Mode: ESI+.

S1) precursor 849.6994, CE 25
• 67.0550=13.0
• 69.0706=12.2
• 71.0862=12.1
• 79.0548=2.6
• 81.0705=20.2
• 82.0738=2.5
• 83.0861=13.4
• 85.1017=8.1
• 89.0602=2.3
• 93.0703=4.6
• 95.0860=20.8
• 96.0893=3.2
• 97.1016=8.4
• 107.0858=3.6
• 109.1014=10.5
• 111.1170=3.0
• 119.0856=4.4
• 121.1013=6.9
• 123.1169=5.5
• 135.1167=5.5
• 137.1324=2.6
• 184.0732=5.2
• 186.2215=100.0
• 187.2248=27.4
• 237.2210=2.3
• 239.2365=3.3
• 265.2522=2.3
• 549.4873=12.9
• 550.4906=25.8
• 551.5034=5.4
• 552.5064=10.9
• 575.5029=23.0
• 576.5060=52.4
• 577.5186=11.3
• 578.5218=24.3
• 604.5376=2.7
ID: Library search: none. Formula: undetermined. Low-mass fragments fit 97.1016 C7H13+, 95.0860 C7H11+, 85.1017 C6H13+, 83.0861 C6H11+, 81.0705 C6H9+, 71.0862 C5H11+, 69.0706 C5H9+, 67.0550 C5H7+.

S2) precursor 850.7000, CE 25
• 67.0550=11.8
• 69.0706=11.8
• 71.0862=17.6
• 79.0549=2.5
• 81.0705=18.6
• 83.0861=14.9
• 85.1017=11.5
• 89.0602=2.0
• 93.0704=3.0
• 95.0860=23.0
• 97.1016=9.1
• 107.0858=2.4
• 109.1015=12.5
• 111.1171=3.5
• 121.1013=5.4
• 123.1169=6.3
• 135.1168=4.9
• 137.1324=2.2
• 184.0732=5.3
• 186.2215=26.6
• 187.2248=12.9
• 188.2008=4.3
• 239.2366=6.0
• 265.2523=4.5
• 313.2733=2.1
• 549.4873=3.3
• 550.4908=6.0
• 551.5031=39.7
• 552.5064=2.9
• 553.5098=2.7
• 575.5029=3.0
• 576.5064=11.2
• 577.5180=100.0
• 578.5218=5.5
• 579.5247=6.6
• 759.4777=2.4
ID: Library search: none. Formula: undetermined. Low-mass fragments fit 109.1015 C8H13+, 97.1016 C7H13+, 95.0860 C7H11+, 85.1017 C6H13+, 83.0861 C6H11+, 81.0705 C6H9+, 71.0862 C5H11+, 69.0706 C5H9+, 67.0550 C5H7+.

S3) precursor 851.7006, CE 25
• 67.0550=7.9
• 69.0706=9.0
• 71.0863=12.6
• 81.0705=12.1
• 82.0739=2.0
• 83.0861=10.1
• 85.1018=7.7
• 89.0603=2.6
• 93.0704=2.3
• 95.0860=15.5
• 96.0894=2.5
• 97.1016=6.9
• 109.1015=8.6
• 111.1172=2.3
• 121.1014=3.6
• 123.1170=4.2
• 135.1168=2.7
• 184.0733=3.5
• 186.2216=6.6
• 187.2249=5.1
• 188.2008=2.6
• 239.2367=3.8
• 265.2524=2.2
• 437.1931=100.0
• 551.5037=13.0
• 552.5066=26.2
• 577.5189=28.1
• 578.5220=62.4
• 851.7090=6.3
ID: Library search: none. Formula: undetermined. Low-mass fragments fit 109.1015 C8H13+, 97.1016 C7H13+, 95.0860 C7H11+, 85.1018 C6H13+, 83.0861 C6H11+, 81.0705 C6H9+, 71.0863 C5H11+, 69.0706 C5H9+, 67.0550 C5H7+.

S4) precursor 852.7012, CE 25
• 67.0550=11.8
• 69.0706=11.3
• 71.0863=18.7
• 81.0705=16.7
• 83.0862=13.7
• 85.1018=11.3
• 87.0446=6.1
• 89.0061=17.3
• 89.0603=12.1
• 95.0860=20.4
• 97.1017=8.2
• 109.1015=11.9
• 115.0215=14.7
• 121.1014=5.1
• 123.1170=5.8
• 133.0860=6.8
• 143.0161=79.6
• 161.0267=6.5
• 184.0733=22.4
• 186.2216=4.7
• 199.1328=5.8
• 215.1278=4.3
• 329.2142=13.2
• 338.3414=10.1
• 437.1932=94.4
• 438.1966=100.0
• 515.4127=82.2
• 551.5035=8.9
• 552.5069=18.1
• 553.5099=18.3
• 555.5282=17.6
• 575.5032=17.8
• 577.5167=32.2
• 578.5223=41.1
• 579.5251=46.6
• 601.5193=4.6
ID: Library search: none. Formula: undetermined. Low-mass fragments fit 109.1015 C8H13+, 97.1017 C7H13+, 95.0860 C7H11+, 89.0603 C4H9O2+, 87.0446 C4H7O2+, 85.1018 C6H13+, 83.0862 C6H11+, 81.0705 C6H9+, 71.0863 C5H11+, 69.0706 C5H9+, 67.0550 C5H7+.

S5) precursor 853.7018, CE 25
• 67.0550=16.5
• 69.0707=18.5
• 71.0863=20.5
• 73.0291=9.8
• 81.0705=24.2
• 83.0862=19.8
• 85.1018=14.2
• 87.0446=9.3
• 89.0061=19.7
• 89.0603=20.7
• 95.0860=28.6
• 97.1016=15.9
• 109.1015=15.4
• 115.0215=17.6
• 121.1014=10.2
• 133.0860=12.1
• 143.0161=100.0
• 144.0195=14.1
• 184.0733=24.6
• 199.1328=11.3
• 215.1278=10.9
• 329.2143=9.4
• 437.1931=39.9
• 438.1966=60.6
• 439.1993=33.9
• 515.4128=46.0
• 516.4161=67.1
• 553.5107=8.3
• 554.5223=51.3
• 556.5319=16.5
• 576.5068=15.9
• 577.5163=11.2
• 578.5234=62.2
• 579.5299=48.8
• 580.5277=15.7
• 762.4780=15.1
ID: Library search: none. Formula: undetermined. Low-mass fragments fit 109.1015 C8H13+, 97.1016 C7H13+, 95.0860 C7H11+, 89.0603 C4H9O2+, 87.0446 C4H7O2+, 85.1018 C6H13+, 83.0862 C6H11+, 81.0705 C6H9+, 73.0291 C3H5O2+, 71.0863 C5H11+, 69.0707 C5H9+, 67.0550 C5H7+.

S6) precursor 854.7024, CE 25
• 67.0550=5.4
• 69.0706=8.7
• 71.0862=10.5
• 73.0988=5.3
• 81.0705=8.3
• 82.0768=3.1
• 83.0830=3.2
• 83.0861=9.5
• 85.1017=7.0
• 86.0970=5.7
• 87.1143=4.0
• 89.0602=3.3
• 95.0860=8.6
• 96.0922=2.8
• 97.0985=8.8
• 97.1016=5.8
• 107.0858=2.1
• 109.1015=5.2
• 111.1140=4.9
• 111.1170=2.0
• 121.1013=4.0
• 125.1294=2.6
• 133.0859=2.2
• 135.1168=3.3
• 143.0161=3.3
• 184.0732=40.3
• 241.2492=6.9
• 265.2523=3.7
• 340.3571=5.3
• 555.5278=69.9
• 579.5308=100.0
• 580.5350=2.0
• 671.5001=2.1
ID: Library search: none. Formula: undetermined. Low-mass fragments fit 109.1015 C8H13+, 97.1016 C7H13+, 95.0860 C7H11+, 86.0970 C5H12N+, 85.1017 C6H13+, 83.0861 C6H11+, 81.0705 C6H9+, 71.0862 C5H11+, 69.0706 C5H9+, 67.0550 C5H7+.

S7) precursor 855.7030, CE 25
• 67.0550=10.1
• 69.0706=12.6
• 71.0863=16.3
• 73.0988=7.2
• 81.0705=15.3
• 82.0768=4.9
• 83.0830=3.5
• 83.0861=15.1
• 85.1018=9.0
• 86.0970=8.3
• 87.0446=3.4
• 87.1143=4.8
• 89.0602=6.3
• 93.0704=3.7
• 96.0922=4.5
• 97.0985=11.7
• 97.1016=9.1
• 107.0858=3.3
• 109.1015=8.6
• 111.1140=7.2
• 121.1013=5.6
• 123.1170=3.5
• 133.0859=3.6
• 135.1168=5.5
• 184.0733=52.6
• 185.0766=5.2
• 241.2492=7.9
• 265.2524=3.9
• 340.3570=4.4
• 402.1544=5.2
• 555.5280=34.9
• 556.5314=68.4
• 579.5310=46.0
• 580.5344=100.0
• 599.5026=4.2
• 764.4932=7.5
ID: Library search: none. Formula: undetermined. Low-mass fragments fit 109.1015 C8H13+, 97.1016 C7H13+, 89.0602 C4H9O2+, 86.0970 C5H12N+, 85.1018 C6H13+, 83.0861 C6H11+, 81.0705 C6H9+, 71.0863 C5H11+, 69.0706 C5H9+, 67.0550 C5H7+.

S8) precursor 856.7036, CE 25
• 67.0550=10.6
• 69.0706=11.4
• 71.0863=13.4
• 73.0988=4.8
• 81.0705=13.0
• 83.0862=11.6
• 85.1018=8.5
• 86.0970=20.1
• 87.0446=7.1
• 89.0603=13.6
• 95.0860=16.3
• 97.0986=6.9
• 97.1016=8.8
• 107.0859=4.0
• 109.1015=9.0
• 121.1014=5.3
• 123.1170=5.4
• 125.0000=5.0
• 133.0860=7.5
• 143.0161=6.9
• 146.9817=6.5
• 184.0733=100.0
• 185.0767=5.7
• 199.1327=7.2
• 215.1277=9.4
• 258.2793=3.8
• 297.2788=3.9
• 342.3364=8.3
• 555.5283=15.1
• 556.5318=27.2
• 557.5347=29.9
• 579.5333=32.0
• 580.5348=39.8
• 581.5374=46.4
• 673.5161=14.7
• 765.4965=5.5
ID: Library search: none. Formula: undetermined. Low-mass fragments fit 109.1015 C8H13+, 97.1016 C7H13+, 95.0860 C7H11+, 89.0603 C4H9O2+, 87.0446 C4H7O2+, 86.0970 C5H12N+, 85.1018 C6H13+, 83.0862 C6H11+, 81.0705 C6H9+, 71.0863 C5H11+, 69.0706 C5H9+, 67.0550 C5H7+.

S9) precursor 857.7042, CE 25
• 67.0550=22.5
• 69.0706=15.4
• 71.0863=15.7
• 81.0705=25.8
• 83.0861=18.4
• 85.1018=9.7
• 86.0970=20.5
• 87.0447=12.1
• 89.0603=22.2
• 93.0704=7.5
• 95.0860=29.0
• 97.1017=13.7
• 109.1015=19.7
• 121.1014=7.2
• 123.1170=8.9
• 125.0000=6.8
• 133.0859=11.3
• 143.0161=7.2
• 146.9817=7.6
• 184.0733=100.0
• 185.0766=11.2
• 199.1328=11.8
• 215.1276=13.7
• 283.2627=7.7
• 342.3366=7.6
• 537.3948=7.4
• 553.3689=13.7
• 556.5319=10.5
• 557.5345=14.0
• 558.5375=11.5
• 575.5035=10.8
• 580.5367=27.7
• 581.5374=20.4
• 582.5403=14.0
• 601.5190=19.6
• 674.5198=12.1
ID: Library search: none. Formula: undetermined. Low-mass fragments fit 109.1015 C8H13+, 97.1017 C7H13+, 95.0860 C7H11+, 93.0704 C7H9+, 89.0603 C4H9O2+, 87.0447 C4H7O2+, 86.0970 C5H12N+, 85.1018 C6H13+, 83.0861 C6H11+, 81.0705 C6H9+, 71.0863 C5H11+, 69.0706 C5H9+, 67.0550 C5H7+.

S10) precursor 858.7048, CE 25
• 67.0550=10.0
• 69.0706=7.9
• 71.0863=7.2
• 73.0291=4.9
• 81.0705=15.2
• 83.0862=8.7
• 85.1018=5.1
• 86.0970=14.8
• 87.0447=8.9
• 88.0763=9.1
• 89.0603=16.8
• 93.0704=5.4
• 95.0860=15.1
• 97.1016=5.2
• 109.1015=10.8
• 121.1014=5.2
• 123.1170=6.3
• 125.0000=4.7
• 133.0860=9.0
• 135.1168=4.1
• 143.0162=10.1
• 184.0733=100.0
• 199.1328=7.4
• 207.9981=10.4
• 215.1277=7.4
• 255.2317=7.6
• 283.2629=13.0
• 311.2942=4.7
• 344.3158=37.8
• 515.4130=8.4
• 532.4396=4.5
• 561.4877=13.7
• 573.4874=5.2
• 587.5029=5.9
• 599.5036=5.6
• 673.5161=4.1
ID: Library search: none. Formula: undetermined. Low-mass fragments fit 109.1015 C8H13+, 97.1016 C7H13+, 95.0860 C7H11+, 93.0704 C7H9+, 89.0603 C4H9O2+, 88.0763 C4H10NO+, 87.0447 C4H7O2+, 86.0970 C5H12N+, 85.1018 C6H13+, 83.0862 C6H11+, 81.0705 C6H9+, 71.0863 C5H11+, 69.0706 C5H9+, 67.0550 C5H7+.

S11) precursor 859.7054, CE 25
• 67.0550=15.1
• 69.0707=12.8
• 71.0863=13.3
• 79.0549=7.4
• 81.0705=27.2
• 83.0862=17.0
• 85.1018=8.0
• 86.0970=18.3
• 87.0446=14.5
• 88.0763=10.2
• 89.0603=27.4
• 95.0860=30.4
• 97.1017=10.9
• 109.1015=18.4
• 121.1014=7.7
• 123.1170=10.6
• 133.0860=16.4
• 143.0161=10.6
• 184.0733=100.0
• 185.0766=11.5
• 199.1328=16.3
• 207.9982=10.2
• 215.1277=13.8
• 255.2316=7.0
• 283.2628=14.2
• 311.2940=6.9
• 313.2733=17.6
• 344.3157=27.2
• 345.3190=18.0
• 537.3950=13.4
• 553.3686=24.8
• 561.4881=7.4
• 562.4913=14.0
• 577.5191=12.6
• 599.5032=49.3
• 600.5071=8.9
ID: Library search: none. Formula: undetermined. Low-mass fragments fit 109.1015 C8H13+, 97.1017 C7H13+, 95.0860 C7H11+, 89.0603 C4H9O2+, 88.0763 C4H10NO+, 87.0446 C4H7O2+, 86.0970 C5H12N+, 85.1018 C6H13+, 83.0862 C6H11+, 81.0705 C6H9+, 79.0549 C6H7+, 71.0863 C5H11+, 69.0707 C5H9+, 67.0550 C5H7+.

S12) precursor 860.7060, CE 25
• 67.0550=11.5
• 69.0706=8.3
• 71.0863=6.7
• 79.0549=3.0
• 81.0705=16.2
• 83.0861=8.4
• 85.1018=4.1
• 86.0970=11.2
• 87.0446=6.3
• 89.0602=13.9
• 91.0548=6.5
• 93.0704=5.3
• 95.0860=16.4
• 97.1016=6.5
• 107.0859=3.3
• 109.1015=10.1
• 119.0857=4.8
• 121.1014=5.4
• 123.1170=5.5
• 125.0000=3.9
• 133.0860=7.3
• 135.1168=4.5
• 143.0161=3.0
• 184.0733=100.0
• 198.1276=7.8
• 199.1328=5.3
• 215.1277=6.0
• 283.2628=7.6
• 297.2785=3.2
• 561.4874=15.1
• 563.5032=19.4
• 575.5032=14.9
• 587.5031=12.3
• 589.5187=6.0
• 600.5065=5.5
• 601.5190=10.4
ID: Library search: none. Formula: undetermined. Low-mass fragments fit 109.1015 C8H13+, 97.1016 C7H13+, 95.0860 C7H11+, 93.0704 C7H9+, 91.0548 C7H7+, 89.0602 C4H9O2+, 87.0446 C4H7O2+, 86.0970 C5H12N+, 83.0861 C6H11+, 81.0705 C6H9+, 71.0863 C5H11+, 69.0706 C5H9+, 67.0550 C5H7+.

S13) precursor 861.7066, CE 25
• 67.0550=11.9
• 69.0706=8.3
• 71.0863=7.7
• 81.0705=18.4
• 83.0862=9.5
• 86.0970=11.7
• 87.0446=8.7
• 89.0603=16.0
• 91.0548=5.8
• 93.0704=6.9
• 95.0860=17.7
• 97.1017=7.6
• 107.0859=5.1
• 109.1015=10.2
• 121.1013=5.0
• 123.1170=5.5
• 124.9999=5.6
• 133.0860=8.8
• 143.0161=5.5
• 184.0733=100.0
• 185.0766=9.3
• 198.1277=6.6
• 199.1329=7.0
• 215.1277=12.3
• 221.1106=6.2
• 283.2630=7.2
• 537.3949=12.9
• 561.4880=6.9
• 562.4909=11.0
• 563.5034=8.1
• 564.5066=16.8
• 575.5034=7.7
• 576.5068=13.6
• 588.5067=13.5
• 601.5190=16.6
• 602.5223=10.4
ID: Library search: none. Formula: undetermined. Low-mass fragments fit 109.1015 C8H13+, 107.0859 C8H11+, 97.1017 C7H13+, 95.0860 C7H11+, 93.0704 C7H9+, 91.0548 C7H7+, 89.0603 C4H9O2+, 87.0446 C4H7O2+, 86.0970 C5H12N+, 83.0862 C6H11+, 81.0705 C6H9+, 71.0863 C5H11+, 69.0706 C5H9+, 67.0550 C5H7+.

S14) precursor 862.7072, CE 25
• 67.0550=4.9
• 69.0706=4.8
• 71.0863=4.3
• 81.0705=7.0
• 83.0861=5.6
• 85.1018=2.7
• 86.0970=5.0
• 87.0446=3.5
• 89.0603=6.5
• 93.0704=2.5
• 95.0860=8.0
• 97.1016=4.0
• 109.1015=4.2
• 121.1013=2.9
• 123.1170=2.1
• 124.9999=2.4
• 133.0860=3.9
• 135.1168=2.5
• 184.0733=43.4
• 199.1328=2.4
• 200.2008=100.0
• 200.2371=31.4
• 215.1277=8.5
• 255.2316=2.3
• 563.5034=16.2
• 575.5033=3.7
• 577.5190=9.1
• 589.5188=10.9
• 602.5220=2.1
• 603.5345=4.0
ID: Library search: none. Formula: undetermined. Low-mass fragments fit 95.0860 C7H11+, 89.0603 C4H9O2+, 83.0861 C6H11+, 81.0705 C6H9+.

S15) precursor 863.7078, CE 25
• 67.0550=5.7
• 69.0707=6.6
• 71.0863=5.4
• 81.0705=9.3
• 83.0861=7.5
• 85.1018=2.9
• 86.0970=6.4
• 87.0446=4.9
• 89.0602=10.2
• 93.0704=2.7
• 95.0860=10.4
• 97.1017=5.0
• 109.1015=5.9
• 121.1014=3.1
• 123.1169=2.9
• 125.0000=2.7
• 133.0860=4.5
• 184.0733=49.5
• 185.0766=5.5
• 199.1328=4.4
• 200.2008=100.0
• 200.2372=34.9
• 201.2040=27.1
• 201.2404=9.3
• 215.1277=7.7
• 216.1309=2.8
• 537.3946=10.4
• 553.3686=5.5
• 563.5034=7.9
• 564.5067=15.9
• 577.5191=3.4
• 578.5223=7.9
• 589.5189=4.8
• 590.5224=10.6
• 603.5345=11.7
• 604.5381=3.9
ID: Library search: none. Formula: undetermined. Low-mass fragments fit 109.1015 C8H13+, 97.1017 C7H13+, 95.0860 C7H11+, 89.0602 C4H9O2+, 86.0970 C5H12N+, 83.0861 C6H11+, 81.0705 C6H9+, 71.0863 C5H11+, 69.0707 C5H9+, 67.0550 C5H7+.

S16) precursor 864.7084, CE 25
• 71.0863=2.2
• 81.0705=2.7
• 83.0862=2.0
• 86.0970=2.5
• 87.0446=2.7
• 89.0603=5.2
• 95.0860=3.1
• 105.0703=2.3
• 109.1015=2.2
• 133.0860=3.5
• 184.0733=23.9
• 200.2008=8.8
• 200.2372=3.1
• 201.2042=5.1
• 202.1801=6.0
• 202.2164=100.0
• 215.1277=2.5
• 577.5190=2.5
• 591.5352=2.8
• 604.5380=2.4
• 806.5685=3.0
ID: Tentative composition C55H94NO6+. The call may need more than this one scan.

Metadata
Sample origin: Mus musculus
Mass spectrometer: Thermo Q Exactive Plus Orbitrap
Sample: material: liver; time: 12 weeks; treatment: vehicle (PBS); sample source: Liver; chromatography: None (Direct infusion); condition: PBS
Study: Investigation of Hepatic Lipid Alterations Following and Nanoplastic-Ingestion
